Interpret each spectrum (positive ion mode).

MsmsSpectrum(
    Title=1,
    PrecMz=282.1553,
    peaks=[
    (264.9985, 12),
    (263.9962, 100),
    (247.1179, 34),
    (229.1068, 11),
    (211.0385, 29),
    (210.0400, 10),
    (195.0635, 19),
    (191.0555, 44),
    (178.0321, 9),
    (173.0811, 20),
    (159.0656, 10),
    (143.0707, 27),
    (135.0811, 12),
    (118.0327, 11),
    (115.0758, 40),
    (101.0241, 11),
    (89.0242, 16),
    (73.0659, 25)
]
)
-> Low-mass fragments fit 89.0242 C3H5O3+, 73.0659 C4H9O+. It comes off at 231 s.

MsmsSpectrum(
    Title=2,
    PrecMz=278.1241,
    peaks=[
    (245.1015, 6),
    (216.1229, 5, "C10H18NO4+ (loss of CH2O3)"),
    (195.0450, 6),
    (177.0342, 35),
    (173.0814, 36, "C8H13O4+"),
    (171.0654, 11, "C8H11O4+"),
    (166.0862, 8, "C9H12NO2+"),
    (162.0548, 6, "C9H8NO2+"),
    (149.0237, 8, "C8H5O3+"),
    (144.0741, 8),
    (143.0707, 100),
    (120.0812, 12),
    (117.0551, 10, "C5H9O3+"),
    (115.0758, 52, "C6H11O2+"),
    (107.0498, 27, "C7H7O+"),
    (101.0605, 14, "C5H9O2+"),
    (101.0241, 18, "C4H5O3+"),
    (73.0658, 40, "C4H9O+")
]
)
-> Best ion formula, uncertain: C11H20NO7+. A better scan would help confirm this. It comes off at 233 s.

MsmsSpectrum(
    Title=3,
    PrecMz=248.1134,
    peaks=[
    (246.1317, 24),
    (215.0918, 17),
    (191.0554, 80, "C7H11O6+ (loss of C3H7N)"),
    (173.0448, 15, "C7H9O5+ (loss of C3H9NO)"),
    (145.0498, 23, "C6H9O4+"),
    (143.0707, 21),
    (131.0708, 78, "C6H11O3+"),
    (117.0551, 16, "C5H9O3+"),
    (115.0758, 32, "C6H11O2+"),
    (101.0605, 18, "C5H9O2+"),
    (89.0242, 100, "C3H5O3+"),
    (75.0450, 35, "C3H7O2+"),
    (73.0658, 42, "C4H9O+"),
    (71.0502, 34, "C4H7O+"),
    (71.0138, 16, "C3H3O2+"),
    (70.0662, 15, "C4H8N+"),
    (57.0710, 20, "C4H9+"),
    (57.0346, 38, "C3H5O+")
]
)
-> Best ion formula, uncertain: C10H18NO6+. Another ion of the same compound would help confirm this. It comes off at 234 s.

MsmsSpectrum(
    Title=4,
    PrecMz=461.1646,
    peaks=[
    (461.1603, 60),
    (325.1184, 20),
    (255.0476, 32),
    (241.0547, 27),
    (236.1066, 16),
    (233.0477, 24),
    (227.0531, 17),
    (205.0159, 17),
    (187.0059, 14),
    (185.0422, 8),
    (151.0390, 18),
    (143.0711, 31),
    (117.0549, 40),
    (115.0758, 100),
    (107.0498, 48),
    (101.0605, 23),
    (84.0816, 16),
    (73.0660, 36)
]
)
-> Low-mass fragments fit 117.0549 C5H9O3+, 107.0498 C7H7O+, 101.0605 C5H9O2+, 84.0816 C5H10N+, 73.0660 C4H9O+. Often a marker: 84.0816 (lysine or pipecolate immonium); isomers are possible. It comes off at 233 s.

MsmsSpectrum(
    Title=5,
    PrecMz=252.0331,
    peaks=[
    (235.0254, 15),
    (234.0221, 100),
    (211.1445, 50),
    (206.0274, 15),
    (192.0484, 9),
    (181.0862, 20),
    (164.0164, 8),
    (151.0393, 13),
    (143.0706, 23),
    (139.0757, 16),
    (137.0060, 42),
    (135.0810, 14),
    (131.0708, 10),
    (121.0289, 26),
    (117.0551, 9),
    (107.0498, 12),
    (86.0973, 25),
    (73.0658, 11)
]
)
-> Mass differences fit CH2O2 to 206.0274. Low-mass fragments fit 107.0498 C7H7O+. It comes off at 234 s.

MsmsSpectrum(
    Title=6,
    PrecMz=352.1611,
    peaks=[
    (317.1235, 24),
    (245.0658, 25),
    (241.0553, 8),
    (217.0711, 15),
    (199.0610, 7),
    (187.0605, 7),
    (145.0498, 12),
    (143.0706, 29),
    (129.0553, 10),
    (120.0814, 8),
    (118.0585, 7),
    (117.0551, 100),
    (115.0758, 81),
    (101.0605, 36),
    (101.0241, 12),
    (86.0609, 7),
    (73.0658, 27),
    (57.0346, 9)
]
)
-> Low-mass fragments fit 129.0553 C6H9O3+, 120.0814 C8H10N+, 117.0551 C5H9O3+, 115.0758 C6H11O2+, 101.0605 C5H9O2+, 101.0241 C4H5O3+, 86.0609 C4H8NO+, 73.0658 C4H9O+, 57.0346 C3H5O+. Tentative formulas, best first: C14H26NO9+ (score 0.41, explains 88%). It comes off at 233 s.

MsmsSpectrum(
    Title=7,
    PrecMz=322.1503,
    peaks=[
    (277.1299, 11, "C12H21O7+ (loss of CH3NO)"),
    (263.0805, 16),
    (245.0688, 15),
    (231.1243, 14, "C11H19O5+ (loss of C2H5NO3)"),
    (221.1286, 7),
    (217.0722, 9, "C9H13O6+"),
    (187.0605, 16, "C8H11O5+"),
    (171.0654, 10, "C8H11O4+"),
    (159.0655, 20, "C7H11O4+"),
    (145.0498, 15, "C6H9O4+"),
    (144.0740, 7),
    (143.0707, 100),
    (129.0551, 9, "C6H9O3+"),
    (117.0551, 23, "C5H9O3+"),
    (115.0758, 55, "C6H11O2+"),
    (105.0376, 27),
    (101.0604, 13, "C5H9O2+"),
    (73.0658, 19, "C4H9O+")
]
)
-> Best ion formula, uncertain: C13H24NO8+. It comes off at 231 s.

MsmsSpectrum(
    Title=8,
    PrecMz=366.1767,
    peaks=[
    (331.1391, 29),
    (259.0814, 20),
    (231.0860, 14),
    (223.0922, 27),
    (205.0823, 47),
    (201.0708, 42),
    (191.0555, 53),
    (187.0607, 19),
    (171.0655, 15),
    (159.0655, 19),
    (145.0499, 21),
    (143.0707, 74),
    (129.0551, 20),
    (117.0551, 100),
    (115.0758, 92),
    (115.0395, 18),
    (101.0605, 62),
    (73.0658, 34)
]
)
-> Low-mass fragments fit 117.0551 C5H9O3+, 115.0758 C6H11O2+, 115.0395 C5H7O3+, 101.0605 C5H9O2+, 73.0658 C4H9O+. It comes off at 233 s.

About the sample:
Organism or sample type: Fusarium fujikuroi
MS platform: Q Exactive
Treatment: unconditioned medium control
Material: culture extract
Medium: high-nitrogen ICI medium (60 mM NH4NO3)
Data set: Fusarium
